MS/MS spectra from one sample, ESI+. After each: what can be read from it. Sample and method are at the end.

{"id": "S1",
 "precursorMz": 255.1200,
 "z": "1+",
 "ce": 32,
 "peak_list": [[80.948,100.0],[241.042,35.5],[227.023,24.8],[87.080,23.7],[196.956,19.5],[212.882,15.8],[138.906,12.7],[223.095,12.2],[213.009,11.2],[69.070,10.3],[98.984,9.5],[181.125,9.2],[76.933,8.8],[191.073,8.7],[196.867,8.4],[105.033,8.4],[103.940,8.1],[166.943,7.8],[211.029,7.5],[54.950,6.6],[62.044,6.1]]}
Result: Fragments with one fitting formula: 87.080 C5H11O+, 69.070 C5H9+. The spectrum may be mixed. Eluted at 16.7 min.

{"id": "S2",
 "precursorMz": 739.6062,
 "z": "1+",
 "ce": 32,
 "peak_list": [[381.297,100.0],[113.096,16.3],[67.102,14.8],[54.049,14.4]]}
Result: Best ion formula, uncertain: C42H84NaO8+. (p = 0.56). Eluted at 16.7 min.
Annotated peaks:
113.096: C7H13O+
381.297: C21H42NaO4+

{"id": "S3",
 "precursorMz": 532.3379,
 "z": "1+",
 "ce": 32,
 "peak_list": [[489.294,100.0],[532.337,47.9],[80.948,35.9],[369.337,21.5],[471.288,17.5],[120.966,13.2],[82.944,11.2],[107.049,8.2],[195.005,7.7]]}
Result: Tentatively the lipid LPE 20:0 (C25H52NO7P, [M+Na]+). (p = 0.70). Eluted at 16.8 min.
Annotated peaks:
107.049: C7H7O+
369.337: C23H45O3+
489.294: C23H47NaO7P+ loss of C2H5N
532.337: C25H52NNaO7P+ (precursor)

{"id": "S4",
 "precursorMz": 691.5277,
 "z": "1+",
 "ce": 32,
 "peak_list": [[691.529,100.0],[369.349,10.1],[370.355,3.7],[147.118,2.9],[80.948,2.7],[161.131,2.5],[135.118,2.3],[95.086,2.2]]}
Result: Best ion formula, uncertain: C43H72NaO5+. Eluted at 16.8 min.
Annotated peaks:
95.086: C7H11+
147.118: C11H15+
691.529: C43H72NaO5+ (precursor)

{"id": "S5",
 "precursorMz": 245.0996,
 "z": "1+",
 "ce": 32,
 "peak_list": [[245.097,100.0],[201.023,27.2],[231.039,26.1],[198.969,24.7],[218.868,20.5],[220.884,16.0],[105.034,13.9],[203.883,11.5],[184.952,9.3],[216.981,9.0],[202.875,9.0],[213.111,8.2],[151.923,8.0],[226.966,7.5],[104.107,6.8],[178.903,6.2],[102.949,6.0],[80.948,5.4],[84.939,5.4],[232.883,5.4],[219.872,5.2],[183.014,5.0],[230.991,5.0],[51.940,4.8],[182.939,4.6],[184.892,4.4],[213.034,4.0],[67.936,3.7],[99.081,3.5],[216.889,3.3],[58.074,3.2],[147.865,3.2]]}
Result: Fragments with one fitting formula: 99.081 C6H11O+. The spectrum may be mixed. Eluted at 16.8 min.

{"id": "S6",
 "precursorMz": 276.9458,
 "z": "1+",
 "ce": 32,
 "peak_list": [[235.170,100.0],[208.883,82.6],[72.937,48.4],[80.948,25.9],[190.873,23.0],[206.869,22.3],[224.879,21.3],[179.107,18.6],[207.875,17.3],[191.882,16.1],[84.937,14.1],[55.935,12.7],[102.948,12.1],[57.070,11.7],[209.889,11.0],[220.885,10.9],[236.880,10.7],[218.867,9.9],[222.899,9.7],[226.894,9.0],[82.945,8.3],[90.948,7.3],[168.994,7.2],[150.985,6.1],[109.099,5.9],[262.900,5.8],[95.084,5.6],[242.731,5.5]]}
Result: Reads as inorganic or metal-containing ion. (p = 0.80) The spectrum may be mixed. Eluted at 16.8 min.

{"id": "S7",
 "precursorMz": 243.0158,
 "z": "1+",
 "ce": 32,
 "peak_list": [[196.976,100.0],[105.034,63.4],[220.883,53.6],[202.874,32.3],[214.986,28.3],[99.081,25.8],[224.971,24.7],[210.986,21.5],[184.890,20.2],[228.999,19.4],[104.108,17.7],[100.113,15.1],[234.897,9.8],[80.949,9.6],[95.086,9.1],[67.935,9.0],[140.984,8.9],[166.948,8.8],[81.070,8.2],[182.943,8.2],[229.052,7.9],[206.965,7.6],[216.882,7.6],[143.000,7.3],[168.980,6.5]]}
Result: Reads as inorganic or metal-containing ion. (p = 0.80) The spectrum may be mixed. Eluted at 16.8 min.

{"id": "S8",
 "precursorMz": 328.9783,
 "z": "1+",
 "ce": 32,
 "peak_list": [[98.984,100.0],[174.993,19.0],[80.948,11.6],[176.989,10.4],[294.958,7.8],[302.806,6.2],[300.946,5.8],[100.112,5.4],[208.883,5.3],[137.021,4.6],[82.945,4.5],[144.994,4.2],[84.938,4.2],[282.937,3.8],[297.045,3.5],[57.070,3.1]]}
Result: Reads as inorganic or metal-containing ion. (p = 0.80) The spectrum may be mixed. Eluted at 16.8 min.

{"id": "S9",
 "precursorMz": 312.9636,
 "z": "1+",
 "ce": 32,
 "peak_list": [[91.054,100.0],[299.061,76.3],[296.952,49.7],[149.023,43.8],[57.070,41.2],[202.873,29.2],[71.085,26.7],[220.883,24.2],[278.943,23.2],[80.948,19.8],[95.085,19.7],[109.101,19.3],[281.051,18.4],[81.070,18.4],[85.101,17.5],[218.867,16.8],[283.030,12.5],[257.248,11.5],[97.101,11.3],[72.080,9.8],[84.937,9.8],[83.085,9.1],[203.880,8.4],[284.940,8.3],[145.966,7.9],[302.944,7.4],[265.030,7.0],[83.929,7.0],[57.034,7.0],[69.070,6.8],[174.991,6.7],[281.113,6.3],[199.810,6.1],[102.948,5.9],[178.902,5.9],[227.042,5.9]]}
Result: Fragments with one fitting formula: 109.101 C8H13+, 97.101 C7H13+, 95.085 C7H11+, 91.054 C7H7+, 85.101 C6H13+, 83.085 C6H11+, 81.070 C6H9+, 72.080 C4H10N+, 71.085 C5H11+, 69.070 C5H9+, 57.070 C4H9+, 57.034 C3H5O+. Possible markers: 91.054 (benzyl or tropylium). The spectrum may be mixed. Eluted at 16.8 min.

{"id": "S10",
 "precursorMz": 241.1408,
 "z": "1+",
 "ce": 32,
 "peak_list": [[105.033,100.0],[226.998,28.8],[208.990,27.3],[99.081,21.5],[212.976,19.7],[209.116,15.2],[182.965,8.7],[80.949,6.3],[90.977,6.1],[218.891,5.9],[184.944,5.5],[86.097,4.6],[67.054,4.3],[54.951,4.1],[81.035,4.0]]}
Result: Fragments with one fitting formula: 99.081 C6H11O+. The spectrum may be mixed. Eluted at 16.8 min.

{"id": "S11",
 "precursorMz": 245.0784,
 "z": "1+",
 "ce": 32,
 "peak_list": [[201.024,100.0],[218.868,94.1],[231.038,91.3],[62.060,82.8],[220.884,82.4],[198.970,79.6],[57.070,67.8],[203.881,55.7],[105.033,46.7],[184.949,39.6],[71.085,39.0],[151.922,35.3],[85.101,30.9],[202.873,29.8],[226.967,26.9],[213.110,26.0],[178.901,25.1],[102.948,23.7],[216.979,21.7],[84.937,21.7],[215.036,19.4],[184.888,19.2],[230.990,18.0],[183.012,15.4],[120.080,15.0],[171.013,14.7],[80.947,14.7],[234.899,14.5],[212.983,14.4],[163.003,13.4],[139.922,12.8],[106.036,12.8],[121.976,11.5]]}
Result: Fragments with one fitting formula: 85.101 C6H13+, 71.085 C5H11+, 62.060 C2H8NO+, 57.070 C4H9+. The spectrum may be mixed. Eluted at 16.8 min.

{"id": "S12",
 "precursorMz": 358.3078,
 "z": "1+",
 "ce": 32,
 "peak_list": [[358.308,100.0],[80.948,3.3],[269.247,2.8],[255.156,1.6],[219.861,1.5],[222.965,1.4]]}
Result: The ion is C22H41NNaO+. Another ion of the same compound would help confirm this. Eluted at 16.8 min.

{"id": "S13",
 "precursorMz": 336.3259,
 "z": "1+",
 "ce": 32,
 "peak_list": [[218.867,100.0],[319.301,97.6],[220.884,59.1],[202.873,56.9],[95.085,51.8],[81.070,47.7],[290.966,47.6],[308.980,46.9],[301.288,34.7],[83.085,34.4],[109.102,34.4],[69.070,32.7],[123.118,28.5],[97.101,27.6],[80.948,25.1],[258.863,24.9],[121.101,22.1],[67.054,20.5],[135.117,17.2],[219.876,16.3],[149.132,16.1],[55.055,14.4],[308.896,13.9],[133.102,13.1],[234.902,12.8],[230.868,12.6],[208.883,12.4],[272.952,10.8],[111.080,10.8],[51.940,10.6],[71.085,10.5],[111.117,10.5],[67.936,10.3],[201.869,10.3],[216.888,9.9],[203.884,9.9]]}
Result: Best ion formula, uncertain: C22H42NO+. Eluted at 16.8 min.

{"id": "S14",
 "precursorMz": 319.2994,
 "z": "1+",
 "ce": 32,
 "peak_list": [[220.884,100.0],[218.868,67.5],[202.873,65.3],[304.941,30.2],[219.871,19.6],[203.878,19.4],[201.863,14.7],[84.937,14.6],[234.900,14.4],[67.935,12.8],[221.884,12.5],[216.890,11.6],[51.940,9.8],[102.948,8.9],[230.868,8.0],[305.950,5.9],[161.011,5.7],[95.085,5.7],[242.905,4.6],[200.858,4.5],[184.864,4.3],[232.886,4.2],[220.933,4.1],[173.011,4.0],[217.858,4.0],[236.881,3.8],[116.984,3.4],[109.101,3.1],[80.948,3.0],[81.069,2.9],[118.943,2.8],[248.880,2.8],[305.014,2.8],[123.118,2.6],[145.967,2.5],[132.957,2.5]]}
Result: Best ion formula, uncertain: C22H39O+. Another ion of the same compound would help confirm this. Some main peaks are unassigned, so the spectrum may be mixed. The spectrum may be mixed. Eluted at 16.8 min.

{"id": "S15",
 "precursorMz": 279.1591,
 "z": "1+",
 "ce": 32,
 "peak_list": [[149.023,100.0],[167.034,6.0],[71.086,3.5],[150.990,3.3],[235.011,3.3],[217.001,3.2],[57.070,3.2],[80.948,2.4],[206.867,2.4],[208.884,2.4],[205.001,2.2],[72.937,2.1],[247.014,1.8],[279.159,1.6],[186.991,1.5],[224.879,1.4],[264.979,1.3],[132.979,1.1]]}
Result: The ion is C16H23O4+. A better scan would help confirm this. (p = 0.97). Eluted at 16.9 min.
Structure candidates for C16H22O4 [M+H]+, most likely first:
Octyl hydrogen phthalate, CCCCCCCCOC(=O)c1ccccc1C(=O)O 0.10
Diisobutyl phthalate, CC(C)COC(=O)c1ccccc1C(=O)OCC(C)C 0.07
MEHP, CCCCC(CC)COC(=O)c1ccccc1C(=O)O 0.06
Dibutyl phthalate, CCCCOC(=O)c1ccccc1C(=O)OCCCC 0.04
other 0.73
Annotated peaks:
149.023: C8H5O3+
167.034: C8H7O4+
279.159: C16H23O4+ (precursor)

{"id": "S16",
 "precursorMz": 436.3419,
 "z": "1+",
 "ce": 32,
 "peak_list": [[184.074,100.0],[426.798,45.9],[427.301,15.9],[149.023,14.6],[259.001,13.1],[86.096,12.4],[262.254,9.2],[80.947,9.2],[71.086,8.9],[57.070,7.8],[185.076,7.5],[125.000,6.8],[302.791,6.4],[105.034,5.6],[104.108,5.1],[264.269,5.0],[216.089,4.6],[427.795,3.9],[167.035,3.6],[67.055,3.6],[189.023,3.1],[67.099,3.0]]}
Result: Fragments with one fitting formula: 104.108 C5H14NO+, 86.096 C5H12N+, 71.086 C5H11+, 57.070 C4H9+. Eluted at 16.9 min.

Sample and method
Organism: Homo sapiens
Instrument: Thermo Q Exactive HF-X Orbitrap
Preparation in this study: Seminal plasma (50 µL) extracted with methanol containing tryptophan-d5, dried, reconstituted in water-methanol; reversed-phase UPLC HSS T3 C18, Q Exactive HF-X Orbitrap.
Birth outcome: Not-live birth
Material: seminal plasma
Clinical group: normal semen quality
Sample: seminal quality: NSQ
Project: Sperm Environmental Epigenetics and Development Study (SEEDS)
